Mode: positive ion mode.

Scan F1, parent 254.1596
• 57.0704 → 42 C4H9+
• 69.0701 → 33
• 70.0654 → 136
• 72.0810 → 98
• 73.0285 → 91 C3H5O2+
• 84.0809 → 108
• 84.9599 → 37
• 86.0964 → 578
• 87.0441 → 1000 C4H7O2+
• 89.0598 → 47 C4H9O2+
• 94.0288 → 52
• 103.0389 → 37
• 110.0715 → 196
• 120.0808 → 93
• 126.0657 → 34
• 129.1022 → 139
• 131.0703 → 122 C6H11O3+
• 151.0968 → 41 C6H15O4+
• 157.1339 → 190
• 166.0613 → 34
• 175.0959 → 38
• 213.9223 → 53
• 219.1224 → 53 C10H19O5+ (H2O + NH3 lost)
• 227.1144 → 100
• 229.1292 → 54
• 235.1192 → 128
• 249.8495 → 33
• 251.8478 → 143
Call: Composition C10H24NO6+; not identified further. This scan alone may not settle the call. Confidence 0.97. RT 74 s.

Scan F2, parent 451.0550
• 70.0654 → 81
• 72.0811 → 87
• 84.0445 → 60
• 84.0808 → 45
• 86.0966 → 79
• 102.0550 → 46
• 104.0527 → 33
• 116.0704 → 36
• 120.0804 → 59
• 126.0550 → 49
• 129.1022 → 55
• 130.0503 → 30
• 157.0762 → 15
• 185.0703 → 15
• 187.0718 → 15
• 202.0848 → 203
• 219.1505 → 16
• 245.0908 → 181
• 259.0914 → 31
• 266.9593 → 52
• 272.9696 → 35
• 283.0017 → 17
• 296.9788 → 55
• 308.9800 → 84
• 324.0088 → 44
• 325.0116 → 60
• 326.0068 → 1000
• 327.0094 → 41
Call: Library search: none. No confident formula. Low-mass fragments fit 129.1022 C6H13N2O+, 120.0804 C8H10N+, 86.0966 C5H12N+, 84.0445 C4H6NO+, 72.0811 C4H10N+, 70.0654 C4H8N+. RT 85 s.

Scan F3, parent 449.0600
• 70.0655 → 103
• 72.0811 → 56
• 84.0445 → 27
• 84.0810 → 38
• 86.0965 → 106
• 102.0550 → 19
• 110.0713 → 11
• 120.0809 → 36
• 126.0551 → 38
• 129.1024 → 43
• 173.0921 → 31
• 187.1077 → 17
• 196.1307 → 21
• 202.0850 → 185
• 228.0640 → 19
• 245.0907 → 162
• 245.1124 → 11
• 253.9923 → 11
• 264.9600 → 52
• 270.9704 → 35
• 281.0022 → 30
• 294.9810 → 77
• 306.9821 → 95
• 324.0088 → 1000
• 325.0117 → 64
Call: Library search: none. No confident formula. Low-mass fragments fit 86.0965 C5H12N+, 72.0811 C4H10N+, 70.0655 C4H8N+. RT 88 s.

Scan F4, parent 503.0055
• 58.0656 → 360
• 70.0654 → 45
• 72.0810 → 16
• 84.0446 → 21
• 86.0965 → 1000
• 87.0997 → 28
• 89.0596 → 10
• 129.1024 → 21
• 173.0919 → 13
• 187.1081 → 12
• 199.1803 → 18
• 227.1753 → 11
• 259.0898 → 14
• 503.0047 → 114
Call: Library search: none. Candidate ion formulas, none certain: C17H15N2O12S2+, score 0.85. If C17H15N2O12S2+: peaks explained: 70.0654 C4H8N+, 58.0656 C3H8N+. RT 89 s.

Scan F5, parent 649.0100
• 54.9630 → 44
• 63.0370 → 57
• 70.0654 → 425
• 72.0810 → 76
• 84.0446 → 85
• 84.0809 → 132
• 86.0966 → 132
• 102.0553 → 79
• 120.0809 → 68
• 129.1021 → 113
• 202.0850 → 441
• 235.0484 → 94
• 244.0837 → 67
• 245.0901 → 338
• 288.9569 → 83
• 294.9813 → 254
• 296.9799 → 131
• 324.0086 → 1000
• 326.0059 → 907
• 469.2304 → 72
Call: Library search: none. No confident formula. Low-mass fragments fit 129.1021 C6H13N2O+, 120.0809 C8H10N+, 102.0553 C4H8NO2+, 86.0966 C5H12N+, 84.0809 C5H10N+, 84.0446 C4H6NO+, 72.0810 C4H10N+, 70.0654 C4H8N+. Often a marker: 70.0654 (proline immonium); isomers are possible. RT 92 s.

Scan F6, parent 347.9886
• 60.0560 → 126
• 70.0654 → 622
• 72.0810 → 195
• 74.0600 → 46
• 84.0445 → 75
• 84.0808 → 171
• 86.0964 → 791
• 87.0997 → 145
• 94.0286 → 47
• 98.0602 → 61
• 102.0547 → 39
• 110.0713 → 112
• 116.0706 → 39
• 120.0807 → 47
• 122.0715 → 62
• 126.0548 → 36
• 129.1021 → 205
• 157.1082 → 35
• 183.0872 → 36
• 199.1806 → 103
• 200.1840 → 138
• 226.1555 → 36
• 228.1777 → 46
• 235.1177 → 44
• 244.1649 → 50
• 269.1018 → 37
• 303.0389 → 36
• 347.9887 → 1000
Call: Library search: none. Candidate ion formulas, none certain: C15H12BrClN3+, score 0.40. Low-mass fragments fit 129.1021 C6H13N2O+, 120.0807 C8H10N+, 110.0713 C5H8N3+, 98.0602 C5H8NO+, 94.0286 C5H4NO+, 86.0964 C5H12N+, 84.0808 C5H10N+, 84.0445 C4H6NO+, 74.0600 C3H8NO+, 72.0810 C4H10N+, 70.0654 C4H8N+. Often a marker: 86.0964 (leucine or isoleucine immonium), 84.0808 (lysine or pipecolate immonium), 70.0654 (proline immonium); isomers are possible. RT 93 s.

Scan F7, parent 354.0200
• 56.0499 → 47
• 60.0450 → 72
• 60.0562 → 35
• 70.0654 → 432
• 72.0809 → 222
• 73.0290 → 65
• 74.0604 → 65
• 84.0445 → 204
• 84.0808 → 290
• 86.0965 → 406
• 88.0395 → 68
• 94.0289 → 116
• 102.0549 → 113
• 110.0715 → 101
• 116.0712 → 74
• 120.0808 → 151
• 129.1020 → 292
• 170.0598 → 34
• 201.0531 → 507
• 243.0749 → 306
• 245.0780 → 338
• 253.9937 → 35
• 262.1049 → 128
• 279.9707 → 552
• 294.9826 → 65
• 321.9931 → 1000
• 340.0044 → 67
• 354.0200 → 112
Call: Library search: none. No confident formula. Low-mass fragments fit 129.1020 C6H13N2O+, 120.0808 C8H10N+, 116.0712 C5H10NO2+, 102.0549 C4H8NO2+, 94.0289 C5H4NO+, 88.0395 C3H6NO2+, 86.0965 C5H12N+, 84.0808 C5H10N+, 84.0445 C4H6NO+, 74.0604 C3H8NO+, 73.0290 C3H5O2+, 72.0809 C4H10N+, 70.0654 C4H8N+, 60.0450 C2H6NO+. Often a marker: 120.0808 (phenylalanine immonium), 86.0965 (leucine or isoleucine immonium), 84.0808 (lysine or pipecolate immonium); isomers are possible. RT 93 s.

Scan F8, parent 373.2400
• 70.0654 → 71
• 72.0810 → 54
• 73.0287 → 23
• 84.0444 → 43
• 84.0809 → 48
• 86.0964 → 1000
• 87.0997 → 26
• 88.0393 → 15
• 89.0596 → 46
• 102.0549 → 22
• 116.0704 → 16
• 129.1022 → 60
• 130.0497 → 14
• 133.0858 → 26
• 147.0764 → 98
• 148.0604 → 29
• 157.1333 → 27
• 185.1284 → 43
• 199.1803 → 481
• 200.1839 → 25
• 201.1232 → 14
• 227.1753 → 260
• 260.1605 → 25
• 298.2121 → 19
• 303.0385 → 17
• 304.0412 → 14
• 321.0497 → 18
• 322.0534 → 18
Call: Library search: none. No confident formula. Low-mass fragments fit 147.0764 C5H11N2O3+, 129.1022 C6H13N2O+, 86.0964 C5H12N+, 72.0810 C4H10N+, 70.0654 C4H8N+. Often a marker: 86.0964 (leucine or isoleucine immonium); isomers are possible. RT 94 s.

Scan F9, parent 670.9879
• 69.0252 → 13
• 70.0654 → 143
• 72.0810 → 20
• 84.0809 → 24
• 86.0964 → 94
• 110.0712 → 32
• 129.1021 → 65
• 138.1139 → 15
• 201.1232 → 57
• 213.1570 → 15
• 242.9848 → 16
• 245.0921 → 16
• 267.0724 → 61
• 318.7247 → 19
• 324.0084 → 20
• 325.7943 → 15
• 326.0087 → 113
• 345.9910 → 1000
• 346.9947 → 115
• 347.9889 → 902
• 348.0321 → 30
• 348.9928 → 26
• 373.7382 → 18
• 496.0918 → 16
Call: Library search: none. No confident formula. Low-mass fragments fit 129.1021 C6H13N2O+, 86.0964 C5H12N+, 70.0654 C4H8N+. RT 97 s.

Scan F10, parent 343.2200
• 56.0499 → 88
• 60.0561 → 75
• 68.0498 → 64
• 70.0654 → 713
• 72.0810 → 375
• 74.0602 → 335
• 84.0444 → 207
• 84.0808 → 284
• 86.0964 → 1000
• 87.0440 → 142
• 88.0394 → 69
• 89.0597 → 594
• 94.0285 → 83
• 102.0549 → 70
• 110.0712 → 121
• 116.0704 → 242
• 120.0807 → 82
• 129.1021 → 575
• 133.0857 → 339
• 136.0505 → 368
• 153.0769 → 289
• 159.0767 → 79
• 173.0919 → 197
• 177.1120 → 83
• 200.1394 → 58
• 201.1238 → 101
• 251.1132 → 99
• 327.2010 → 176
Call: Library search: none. No confident formula. Low-mass fragments fit 153.0769 C6H9N4O+, 133.0857 C6H13O3+, 129.1021 C6H13N2O+, 120.0807 C8H10N+, 116.0704 C5H10NO2+, 110.0712 C5H8N3+, 102.0549 C4H8NO2+, 94.0285 C5H4NO+, 89.0597 C4H9O2+, 88.0394 C3H6NO2+, 87.0440 C4H7O2+, 86.0964 C5H12N+, 84.0808 C5H10N+, 84.0444 C4H6NO+, 74.0602 C3H8NO+, 72.0810 C4H10N+, 70.0654 C4H8N+, 68.0498 C4H6N+, 56.0499 C3H6N+. Often a marker: 133.0857 (polyethylene glycol unit), 89.0597 (polyethylene glycol unit), 86.0964 (leucine or isoleucine immonium); isomers are possible. RT 99 s.

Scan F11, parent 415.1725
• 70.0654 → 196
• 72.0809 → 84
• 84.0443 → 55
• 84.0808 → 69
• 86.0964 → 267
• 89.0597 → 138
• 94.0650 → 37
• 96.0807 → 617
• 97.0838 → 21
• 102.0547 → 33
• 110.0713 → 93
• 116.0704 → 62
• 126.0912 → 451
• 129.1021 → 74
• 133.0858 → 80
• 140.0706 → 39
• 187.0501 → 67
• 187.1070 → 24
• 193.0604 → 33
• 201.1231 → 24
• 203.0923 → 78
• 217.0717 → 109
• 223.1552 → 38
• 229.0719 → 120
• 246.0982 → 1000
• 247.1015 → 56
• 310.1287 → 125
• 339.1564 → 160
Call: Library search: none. Candidate ion formulas, none certain: C19H23N6O5+, score 0.11. Low-mass fragments fit 133.0858 C6H13O3+, 129.1021 C6H13N2O+, 126.0912 C7H12NO+, 116.0704 C5H10NO2+, 110.0713 C5H8N3+, 96.0807 C6H10N+, 89.0597 C4H9O2+, 86.0964 C5H12N+, 84.0808 C5H10N+, 84.0443 C4H6NO+, 72.0809 C4H10N+, 70.0654 C4H8N+. Often a marker: 86.0964 (leucine or isoleucine immonium), 70.0654 (proline immonium); isomers are possible. RT 101 s.

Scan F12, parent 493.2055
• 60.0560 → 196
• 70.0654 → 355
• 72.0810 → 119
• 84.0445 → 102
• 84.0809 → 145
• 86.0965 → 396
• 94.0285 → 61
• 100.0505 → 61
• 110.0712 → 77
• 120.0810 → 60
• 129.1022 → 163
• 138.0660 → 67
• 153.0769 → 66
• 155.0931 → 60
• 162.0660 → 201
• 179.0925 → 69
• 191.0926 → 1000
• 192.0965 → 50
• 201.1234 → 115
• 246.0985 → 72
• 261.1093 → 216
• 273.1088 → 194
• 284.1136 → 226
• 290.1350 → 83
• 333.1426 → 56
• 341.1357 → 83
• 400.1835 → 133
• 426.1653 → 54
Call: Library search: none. Candidate ion formulas, none certain: C19H34N4O9P+, score 0.16. Low-mass fragments fit 153.0769 C6H9N4O+, 138.0660 C6H8N3O+, 129.1022 C6H13N2O+, 120.0810 C8H10N+, 110.0712 C5H8N3+, 100.0505 C3H6N3O+, 94.0285 C5H4NO+, 86.0965 C5H12N+, 84.0809 C5H10N+, 84.0445 C4H6NO+, 72.0810 C4H10N+, 70.0654 C4H8N+. Often a marker: 86.0965 (leucine or isoleucine immonium), 70.0654 (proline immonium); isomers are possible. RT 104 s.

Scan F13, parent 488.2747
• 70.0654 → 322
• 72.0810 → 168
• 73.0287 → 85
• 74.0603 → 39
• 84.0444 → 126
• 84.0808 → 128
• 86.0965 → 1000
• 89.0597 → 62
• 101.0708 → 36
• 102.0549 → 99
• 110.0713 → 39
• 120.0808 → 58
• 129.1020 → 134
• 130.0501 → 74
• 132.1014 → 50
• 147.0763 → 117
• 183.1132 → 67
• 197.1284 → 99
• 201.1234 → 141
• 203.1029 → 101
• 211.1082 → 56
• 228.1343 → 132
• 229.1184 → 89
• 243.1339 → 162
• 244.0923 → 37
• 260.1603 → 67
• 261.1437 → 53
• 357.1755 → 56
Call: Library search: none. Candidate ion formulas, none certain: C26H38N3O6+, score 0.40. Low-mass fragments fit 147.0763 C5H11N2O3+, 130.0501 C5H8NO3+, 120.0808 C8H10N+, 102.0549 C4H8NO2+, 89.0597 C4H9O2+, 86.0965 C5H12N+, 84.0808 C5H10N+, 84.0444 C4H6NO+, 73.0287 C3H5O2+, 72.0810 C4H10N+, 70.0654 C4H8N+. Often a marker: 86.0965 (leucine or isoleucine immonium), 70.0654 (proline immonium); isomers are possible. RT 105 s.

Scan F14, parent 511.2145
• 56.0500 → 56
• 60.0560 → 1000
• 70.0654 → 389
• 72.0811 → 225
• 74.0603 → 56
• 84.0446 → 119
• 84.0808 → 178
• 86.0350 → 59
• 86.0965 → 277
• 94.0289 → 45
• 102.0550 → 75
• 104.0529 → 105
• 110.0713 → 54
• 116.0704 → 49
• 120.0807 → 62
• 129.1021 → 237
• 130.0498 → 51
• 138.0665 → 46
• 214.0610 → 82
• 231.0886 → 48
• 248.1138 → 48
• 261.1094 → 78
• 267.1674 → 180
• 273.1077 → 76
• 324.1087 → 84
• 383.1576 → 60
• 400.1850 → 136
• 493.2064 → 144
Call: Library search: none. Candidate ion formulas, none certain: C24H30F3N4O5+, score 0.16; C21H31N6O9+, score 0.11. Low-mass fragments fit 130.0498 C5H8NO3+, 129.1021 C6H13N2O+, 120.0807 C8H10N+, 110.0713 C5H8N3+, 102.0550 C4H8NO2+, 86.0965 C5H12N+, 84.0808 C5H10N+, 84.0446 C4H6NO+, 74.0603 C3H8NO+, 72.0811 C4H10N+, 70.0654 C4H8N+, 56.0500 C3H6N+. Often a marker: 86.0965 (leucine or isoleucine immonium), 84.0808 (lysine or pipecolate immonium), 70.0654 (proline immonium); isomers are possible. RT 105 s.

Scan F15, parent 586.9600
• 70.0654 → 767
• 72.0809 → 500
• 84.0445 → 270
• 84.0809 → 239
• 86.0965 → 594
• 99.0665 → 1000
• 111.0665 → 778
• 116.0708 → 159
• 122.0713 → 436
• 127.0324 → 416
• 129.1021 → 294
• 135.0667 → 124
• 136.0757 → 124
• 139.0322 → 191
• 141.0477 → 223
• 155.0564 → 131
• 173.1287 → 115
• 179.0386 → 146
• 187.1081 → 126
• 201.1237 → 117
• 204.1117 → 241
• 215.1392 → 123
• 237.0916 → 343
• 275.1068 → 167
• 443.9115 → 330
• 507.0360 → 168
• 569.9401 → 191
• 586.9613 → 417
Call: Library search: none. No confident formula. Low-mass fragments fit 173.1287 C8H17N2O2+, 136.0757 C8H10NO+, 135.0667 C6H7N4+, 129.1021 C6H13N2O+, 122.0713 C6H8N3+, 116.0708 C5H10NO2+, 111.0665 C4H7N4+, 99.0665 C3H7N4+, 86.0965 C5H12N+, 84.0809 C5H10N+, 84.0445 C4H6NO+, 72.0809 C4H10N+, 70.0654 C4H8N+. Often a marker: 86.0965 (leucine or isoleucine immonium), 84.0809 (lysine or pipecolate immonium), 84.0445 (glutamate or glutamine fragment); isomers are possible. RT 106 s.

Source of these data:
Source given for the study: environmental samples
Acquired on: Q Exactive
Preparation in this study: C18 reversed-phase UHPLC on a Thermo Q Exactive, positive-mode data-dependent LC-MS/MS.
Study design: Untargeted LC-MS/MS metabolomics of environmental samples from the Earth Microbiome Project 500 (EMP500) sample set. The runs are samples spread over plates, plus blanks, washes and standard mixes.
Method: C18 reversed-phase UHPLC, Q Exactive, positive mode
Title: EMP 500 Metabolomics
